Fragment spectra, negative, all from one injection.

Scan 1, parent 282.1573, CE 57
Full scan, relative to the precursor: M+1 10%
81.0449 (rel. 36) <C4H5N2-> / 110.0711 (rel. 17) <C5H8N3-> / 110.8617 (rel. 15) / 145.0978 (rel. 56) <C6H13N2O2-> / 179.1635 (rel. 16) / 282.1566 (rel. 100) <C12H20N5O3- precursor>
Assignment: Likely formula C12H21N5O3 ([M-H]-, ion C12H20N5O3-). (p = 0.81). Observed at 185 s.
Chance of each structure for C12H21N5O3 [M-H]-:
Histidinyl-Lysine, NCCCCC(NC(=O)C(N)Cc1c[nH]cn1)C(=O)O (48%)
lysylhistidine, NCCCCC(N)C(=O)NC(Cc1cnc[nH]1)C(=O)O (8%)
CCNCCCNC(=O)NC(Cc1cnc[nH]1)C(=O)O (3%)
something else (41%)

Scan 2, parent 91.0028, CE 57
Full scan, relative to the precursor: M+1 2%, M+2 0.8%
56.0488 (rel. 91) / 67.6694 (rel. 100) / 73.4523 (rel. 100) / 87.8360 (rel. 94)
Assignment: Tentative composition C2H3O4-. Possibly formed in the source. Much of the strong signal is not assigned to this ion. Observed at 186 s.

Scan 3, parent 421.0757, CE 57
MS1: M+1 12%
78.9581 (rel. 100) <O3P-> / 93.0902 (rel. 28) / 96.9693 (rel. 27) <H2O4P-> / 241.7771 (rel. 28) / 421.0727 (rel. 39) <C12H22O14P- precursor>
Assignment: Likely Trehalose-6-Phosphate, O=P(O)(O)OCC1OC(OC2OC(CO)C(O)C(O)C2O)C(O)C(O)C1O or a close isomer (C12H23O14P, [M-H]-). (p = 0.82). Observed at 186 s.
Chance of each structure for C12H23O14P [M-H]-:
Trehalose-6-Phosphate, O=P(O)(O)OCC1OC(OC2OC(CO)C(O)C(O)C2O)C(O)C(O)C1O (36%)
maltose 1-phosphate, O=P(O)(O)OC1OC(CO)C(OC2OC(CO)C(O)C(O)C2O)C(O)C1O (7%)
O=P(O)(O)OC1C(O)C(O)OC(CO)C1OC1OC(CO)C(O)C(O)C1O (7%)
O=P(O)(OC1OC(CO)C(O)C(O)C1O)OC1OC(CO)C(O)C(O)C1O (7%)
O=P(O)(O)OC1C(O)C(CO)OC(OC2OC(CO)C(O)C(O)C2O)C1O (4%)
something else (39%)

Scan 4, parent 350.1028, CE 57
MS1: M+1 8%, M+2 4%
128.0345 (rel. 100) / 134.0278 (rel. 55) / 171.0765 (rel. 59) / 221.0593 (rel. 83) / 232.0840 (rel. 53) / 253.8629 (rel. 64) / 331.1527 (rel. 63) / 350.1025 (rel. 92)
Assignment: Tentative composition C20H16NO5-. A better scan would help confirm this. Much of the strong signal is not assigned to this ion. Observed at 186 s.

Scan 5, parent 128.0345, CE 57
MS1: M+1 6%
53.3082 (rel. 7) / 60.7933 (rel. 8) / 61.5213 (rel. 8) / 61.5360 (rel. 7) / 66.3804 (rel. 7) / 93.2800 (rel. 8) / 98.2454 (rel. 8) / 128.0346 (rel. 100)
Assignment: Tentative composition C5H6NO3-. A better scan would help confirm this. Observed at 187 s.

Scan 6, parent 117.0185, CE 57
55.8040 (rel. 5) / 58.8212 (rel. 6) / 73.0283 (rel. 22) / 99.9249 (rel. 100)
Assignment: Ion formula C4H5O4-; adduct and structure open. The spectrum may be mixed. Observed at 187 s.

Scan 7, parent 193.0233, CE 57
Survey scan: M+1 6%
62.9470 (rel. 18) / 85.0287 (rel. 25) <C4H5O2-> / 87.0078 (rel. 60) <C3H3O3-> / 87.0325 (rel. 19) / 89.0119 (rel. 28) <C3H2N2Na-> / 111.0079 (rel. 100) <C5H3O3-> / 113.0122 (rel. 82) / 117.9845 (rel. 18) / 147.8422 (rel. 22) / 193.0233 (rel. 45) <C6H6N2NaO4- precursor>
Assignment: Likely formula C6H8N2O4 ([M+Na-2H]-, ion C6H6N2NaO4-). Likely class: Carboxylic acids and derivatives. This ion alone may not settle the call. (p = 0.89). Observed at 188 s.

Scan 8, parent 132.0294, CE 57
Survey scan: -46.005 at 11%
61.3868 (rel. 38) / 88.0392 (rel. 100) <C3H6NO2-> / 88.2837 (rel. 43)
Assignment: Ion formula C4H6NO4-; adduct and structure open. A better scan would help confirm this. (p = 0.98). Observed at 188 s.

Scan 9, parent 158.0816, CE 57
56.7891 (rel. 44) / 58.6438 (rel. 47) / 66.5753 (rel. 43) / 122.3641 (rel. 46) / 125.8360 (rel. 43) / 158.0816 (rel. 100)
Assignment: Tentative composition C7H12NO3-. A better scan would help confirm this. Much of the strong signal is not assigned to this ion. Observed at 188 s.

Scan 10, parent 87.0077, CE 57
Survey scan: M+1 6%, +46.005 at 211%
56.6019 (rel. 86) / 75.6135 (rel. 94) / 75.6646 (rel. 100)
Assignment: Tentative composition C3H3O3-. This ion alone may not settle the call. Much of the strong signal is not assigned to this ion. Observed at 188 s.

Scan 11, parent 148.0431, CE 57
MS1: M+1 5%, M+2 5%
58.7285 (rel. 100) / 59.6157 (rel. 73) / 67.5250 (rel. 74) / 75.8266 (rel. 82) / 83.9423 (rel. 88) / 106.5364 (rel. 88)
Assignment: Tentative composition C5H8NO4-. What was isolated is the M+2 isotope of that ion. Observed at 188 s.

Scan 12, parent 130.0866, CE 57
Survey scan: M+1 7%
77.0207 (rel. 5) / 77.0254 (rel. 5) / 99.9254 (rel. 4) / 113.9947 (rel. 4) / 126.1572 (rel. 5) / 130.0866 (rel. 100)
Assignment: Tentative composition C6H12NO2-. Observed at 189 s.

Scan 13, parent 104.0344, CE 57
61.8290 (rel. 57) / 68.8676 (rel. 63) / 69.9943 (rel. 57) <C2NO2-> / 72.0079 (rel. 70) <C2H2NO2-> / 74.0236 (rel. 100) <C2H4NO2-> / 85.5512 (rel. 53)
Assignment: Ion formula C3H6NO3-; adduct and structure open. (p = 1.00). Observed at 189 s.

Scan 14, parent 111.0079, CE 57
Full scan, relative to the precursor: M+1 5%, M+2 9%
58.5561 (rel. 16) / 67.0179 (rel. 27) <C4H3O-> / 111.0076 (rel. 100) <C5H3O3- precursor>
Assignment: Likely formula C5H4O3 ([M-H]-, ion C5H3O3-). A better scan would help confirm this. (p = 0.73). Observed at 189 s.
Chance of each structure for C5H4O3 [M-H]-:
3-Furoic acid, O=C(O)c1ccoc1 (29%)
2-Furoic acid, O=C(O)c1ccco1 (5%)
Itaconic anhydride, C=C1CC(=O)OC1=O (3%)
something else (63%)

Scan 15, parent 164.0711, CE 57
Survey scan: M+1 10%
55.2715 (rel. 7) / 67.4226 (rel. 7) / 72.0082 (rel. 34) <C2H2NO2-> / 74.5364 (rel. 6) / 75.7130 (rel. 7) / 147.0444 (rel. 100) <C9H7O2-> / 164.0709 (rel. 59) <C9H10NO2- precursor>
Assignment: C9H11NO2, seen as [M-H]-; assigned to Phenylalanine, NC(Cc1ccccc1)C(=O)O. Likely class: Carboxylic acids and derivatives. (p = 0.97). Observed at 189 s.
Chance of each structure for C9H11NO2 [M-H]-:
Phenylalanine, NC(Cc1ccccc1)C(=O)O (97%)
something else (3%)

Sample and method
Acquired on: Thermo Q Exactive HF hybrid Orbitrap
Dose: 20 µM
Medium: Brain Heart Infusion
Treatment: Imipraminehydrochloride
Material: bacterial growth medium
Run type: medium control
Data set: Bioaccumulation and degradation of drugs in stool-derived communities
